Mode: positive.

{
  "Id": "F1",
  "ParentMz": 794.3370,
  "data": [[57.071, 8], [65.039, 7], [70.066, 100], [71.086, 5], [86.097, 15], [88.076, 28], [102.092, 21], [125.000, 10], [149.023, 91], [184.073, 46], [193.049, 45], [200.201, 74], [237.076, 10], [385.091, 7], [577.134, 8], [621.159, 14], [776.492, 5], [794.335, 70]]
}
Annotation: Low-mass fragments fit 102.092 C5H12NO+, 88.076 C4H10NO+, 86.097 C5H12N+, 71.086 C5H11+, 65.039 C5H5+. CE 27.5.

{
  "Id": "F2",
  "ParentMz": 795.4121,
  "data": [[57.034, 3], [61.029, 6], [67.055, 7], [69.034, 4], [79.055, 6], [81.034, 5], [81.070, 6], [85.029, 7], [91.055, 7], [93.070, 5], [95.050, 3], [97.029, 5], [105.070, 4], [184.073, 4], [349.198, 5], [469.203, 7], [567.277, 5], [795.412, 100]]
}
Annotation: Low-mass fragments fit 105.070 C8H9+, 97.029 C5H5O2+, 95.050 C6H7O+, 93.070 C7H9+, 91.055 C7H7+, 85.029 C4H5O2+, 81.070 C6H9+, 81.034 C5H5O+, 79.055 C6H7+, 69.034 C4H5O+. Often a marker: 91.055 (benzyl or tropylium); isomers are possible. CE 27.5.

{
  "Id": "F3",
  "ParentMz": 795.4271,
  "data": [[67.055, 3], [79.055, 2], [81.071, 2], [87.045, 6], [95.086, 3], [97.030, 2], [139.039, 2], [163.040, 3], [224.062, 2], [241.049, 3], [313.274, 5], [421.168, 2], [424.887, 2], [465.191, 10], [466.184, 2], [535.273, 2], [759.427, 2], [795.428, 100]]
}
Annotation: Low-mass fragments fit 139.039 C7H7O3+, 95.086 C7H11+, 87.045 C4H7O2+, 79.055 C6H7+, 67.055 C5H7+. CE 27.5.

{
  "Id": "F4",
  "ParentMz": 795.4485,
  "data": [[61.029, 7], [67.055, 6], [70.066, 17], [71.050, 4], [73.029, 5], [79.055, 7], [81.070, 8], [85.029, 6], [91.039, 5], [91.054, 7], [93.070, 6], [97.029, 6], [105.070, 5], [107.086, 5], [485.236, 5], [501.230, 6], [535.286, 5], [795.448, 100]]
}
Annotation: Low-mass fragments fit 107.086 C8H11+, 105.070 C8H9+, 97.029 C5H5O2+, 93.070 C7H9+, 91.054 C7H7+, 91.039 C3H7O3+, 85.029 C4H5O2+, 81.070 C6H9+, 79.055 C6H7+, 73.029 C3H5O2+, 71.050 C4H7O+. Often a marker: 91.054 (benzyl or tropylium); isomers are possible. CE 27.5.

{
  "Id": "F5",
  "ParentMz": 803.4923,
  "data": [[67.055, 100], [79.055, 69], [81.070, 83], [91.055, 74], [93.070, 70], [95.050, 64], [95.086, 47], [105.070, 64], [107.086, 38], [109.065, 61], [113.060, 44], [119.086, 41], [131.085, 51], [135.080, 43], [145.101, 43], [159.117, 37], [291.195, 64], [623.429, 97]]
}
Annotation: Losses from the precursor: C6H12O6 to 623.429. Low-mass fragments fit 159.117 C12H15+, 145.101 C11H13+, 135.080 C9H11O+, 131.085 C10H11+, 119.086 C9H11+, 113.060 C6H9O2+, 109.065 C7H9O+, 107.086 C8H11+, 105.070 C8H9+, 95.086 C7H11+, 95.050 C6H7O+, 93.070 C7H9+, 91.055 C7H7+, 81.070 C6H9+, 79.055 C6H7+. Often a marker: 91.055 (benzyl or tropylium); isomers are possible. CE 27.5.

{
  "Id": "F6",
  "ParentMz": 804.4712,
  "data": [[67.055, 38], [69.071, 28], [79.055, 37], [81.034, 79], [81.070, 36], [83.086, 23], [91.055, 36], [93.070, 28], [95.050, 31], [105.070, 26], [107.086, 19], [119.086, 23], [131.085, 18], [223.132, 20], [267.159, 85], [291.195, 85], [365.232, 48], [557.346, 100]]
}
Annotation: Low-mass fragments fit 131.085 C10H11+, 119.086 C9H11+, 107.086 C8H11+, 105.070 C8H9+, 95.050 C6H7O+, 93.070 C7H9+, 91.055 C7H7+, 83.086 C6H11+, 81.070 C6H9+, 81.034 C5H5O+, 79.055 C6H7+. Often a marker: 91.055 (benzyl or tropylium); isomers are possible. CE 27.5.

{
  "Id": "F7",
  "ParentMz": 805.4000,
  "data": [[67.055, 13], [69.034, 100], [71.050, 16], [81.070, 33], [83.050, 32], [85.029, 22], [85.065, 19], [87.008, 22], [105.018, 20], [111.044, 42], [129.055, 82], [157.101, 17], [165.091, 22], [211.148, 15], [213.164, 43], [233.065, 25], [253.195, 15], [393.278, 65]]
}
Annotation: Low-mass fragments fit 157.101 C12H13+, 129.055 C6H9O3+, 111.044 C6H7O2+, 105.018 C3H5O4+, 87.008 C3H3O3+, 85.065 C5H9O+, 85.029 C4H5O2+, 83.050 C5H7O+, 81.070 C6H9+. CE 27.5.

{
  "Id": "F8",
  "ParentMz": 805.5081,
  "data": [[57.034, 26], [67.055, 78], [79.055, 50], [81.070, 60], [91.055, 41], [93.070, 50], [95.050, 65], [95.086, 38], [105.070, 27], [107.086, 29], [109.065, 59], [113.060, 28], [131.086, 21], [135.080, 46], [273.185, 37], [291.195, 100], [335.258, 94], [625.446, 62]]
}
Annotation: Ion formula probably C45H73O12+. CE 27.5.
Annotated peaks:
- m/z 57.034 C3H5O+
- m/z 67.055 C5H7+
- m/z 79.055 C6H7+
- m/z 81.070 C6H9+
- m/z 91.055 C7H7+
- m/z 93.070 C7H9+
- m/z 95.050 C6H7O+
- m/z 95.086 C7H11+
- m/z 105.070 C8H9+
- m/z 107.086 C8H11+
- m/z 109.065 C7H9O+
- m/z 113.060 C6H9O2+
- m/z 131.086 C10H11+
- m/z 135.080 C9H11O+
- m/z 273.185 C18H25O2+
- m/z 291.195 C18H27O3+
- m/z 335.258 C21H35O3+
- m/z 625.446 C39H61O6+

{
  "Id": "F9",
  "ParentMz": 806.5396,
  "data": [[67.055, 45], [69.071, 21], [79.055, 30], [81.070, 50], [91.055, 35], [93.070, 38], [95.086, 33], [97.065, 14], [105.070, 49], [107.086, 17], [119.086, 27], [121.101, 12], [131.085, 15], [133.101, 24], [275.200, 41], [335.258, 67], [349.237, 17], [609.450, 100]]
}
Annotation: Low-mass fragments fit 133.101 C10H13+, 131.085 C10H11+, 121.101 C9H13+, 119.086 C9H11+, 107.086 C8H11+, 105.070 C8H9+, 97.065 C6H9O+, 95.086 C7H11+, 93.070 C7H9+, 91.055 C7H7+, 81.070 C6H9+, 79.055 C6H7+, 69.071 C5H9+. Often a marker: 91.055 (benzyl or tropylium); isomers are possible. CE 27.5.

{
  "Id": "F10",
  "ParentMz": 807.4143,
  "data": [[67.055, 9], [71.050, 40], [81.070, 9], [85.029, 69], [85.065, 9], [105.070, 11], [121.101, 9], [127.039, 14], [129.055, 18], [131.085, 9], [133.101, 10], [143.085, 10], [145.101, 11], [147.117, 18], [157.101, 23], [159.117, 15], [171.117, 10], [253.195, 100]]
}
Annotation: Ion formula probably C42H63O15+. CE 27.5.
Annotated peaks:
- m/z 67.055 C5H7+
- m/z 71.050 C4H7O+
- m/z 81.070 C6H9+
- m/z 85.029 C4H5O2+
- m/z 85.065 C5H9O+
- m/z 105.070 C8H9+
- m/z 121.101 C9H13+
- m/z 127.039 C6H7O3+
- m/z 129.055 C6H9O3+
- m/z 131.085 C10H11+
- m/z 133.101 C10H13+
- m/z 143.085 C11H11+
- m/z 145.101 C11H13+
- m/z 147.117 C11H15+
- m/z 157.101 C12H13+
- m/z 159.117 C12H15+
- m/z 171.117 C13H15+
- m/z 253.195 C19H25+

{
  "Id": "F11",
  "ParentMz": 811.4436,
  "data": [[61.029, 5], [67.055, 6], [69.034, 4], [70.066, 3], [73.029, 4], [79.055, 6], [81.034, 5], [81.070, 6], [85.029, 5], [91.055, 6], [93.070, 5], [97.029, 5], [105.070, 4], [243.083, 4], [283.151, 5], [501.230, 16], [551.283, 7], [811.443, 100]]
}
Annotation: Low-mass fragments fit 105.070 C8H9+, 97.029 C5H5O2+, 93.070 C7H9+, 91.055 C7H7+, 85.029 C4H5O2+, 81.070 C6H9+, 81.034 C5H5O+, 79.055 C6H7+, 73.029 C3H5O2+. Often a marker: 91.055 (benzyl or tropylium); isomers are possible. CE 27.5.

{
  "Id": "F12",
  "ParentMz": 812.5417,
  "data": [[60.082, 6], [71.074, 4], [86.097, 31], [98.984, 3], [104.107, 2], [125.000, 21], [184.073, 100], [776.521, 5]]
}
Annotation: Likely formula C44H78NO10P ([M+H]+, ion C44H79NO10P+). CE 27.5.
Annotated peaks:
- m/z 60.082 C3H10N+
- m/z 86.097 C5H12N+
- m/z 125.000 C2H6O4P+
- m/z 184.073 C5H15NO4P+
- m/z 776.521 C44H75NO8P+ (2 H2O lost)

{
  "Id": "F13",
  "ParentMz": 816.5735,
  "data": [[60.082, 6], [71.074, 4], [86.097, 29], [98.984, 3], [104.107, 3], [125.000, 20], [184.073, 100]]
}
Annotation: Ion formula probably C44H83NO10P+. Class: Glycerophospholipids. CE 27.5.
Annotated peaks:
- m/z 60.082 C3H10N+
- m/z 86.097 C5H12N+
- m/z 125.000 C2H6O4P+
- m/z 184.073 C5H15NO4P+

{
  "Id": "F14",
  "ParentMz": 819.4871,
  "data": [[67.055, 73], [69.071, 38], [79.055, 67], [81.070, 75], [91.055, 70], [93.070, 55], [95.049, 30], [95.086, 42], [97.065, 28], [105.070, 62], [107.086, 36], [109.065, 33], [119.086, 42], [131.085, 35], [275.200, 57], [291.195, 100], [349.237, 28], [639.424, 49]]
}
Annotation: Losses from the precursor: C6H12O6 to 639.424. Low-mass fragments fit 131.085 C10H11+, 119.086 C9H11+, 109.065 C7H9O+, 107.086 C8H11+, 105.070 C8H9+, 97.065 C6H9O+, 95.086 C7H11+, 95.049 C6H7O+, 93.070 C7H9+, 91.055 C7H7+, 81.070 C6H9+, 79.055 C6H7+, 69.071 C5H9+. Often a marker: 91.055 (benzyl or tropylium); isomers are possible. CE 27.5.

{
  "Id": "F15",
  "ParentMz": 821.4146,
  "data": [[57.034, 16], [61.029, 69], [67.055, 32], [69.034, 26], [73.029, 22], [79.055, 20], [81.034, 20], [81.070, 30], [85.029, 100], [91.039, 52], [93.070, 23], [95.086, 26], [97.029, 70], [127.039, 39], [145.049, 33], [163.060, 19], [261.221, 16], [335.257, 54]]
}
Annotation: Ion formula probably C39H65O18+. CE 27.5.
Annotated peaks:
- m/z 57.034 C3H5O+
- m/z 61.029 C2H5O2+
- m/z 67.055 C5H7+
- m/z 69.034 C4H5O+
- m/z 73.029 C3H5O2+
- m/z 79.055 C6H7+
- m/z 81.034 C5H5O+
- m/z 81.070 C6H9+
- m/z 85.029 C4H5O2+
- m/z 91.039 C3H7O3+
- m/z 93.070 C7H9+
- m/z 95.086 C7H11+
- m/z 97.029 C5H5O2+
- m/z 127.039 C6H7O3+
- m/z 145.049 C6H9O4+
- m/z 163.060 C6H11O5+
- m/z 261.221 C18H29O+
- m/z 335.257 C21H35O3+

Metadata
Species named by the depositors: Dioscorea bulbifera
MS platform: Q Exactive
Project: Reference metabolome of Dioscorea bulbifera, several tissues, redundant spectra removed
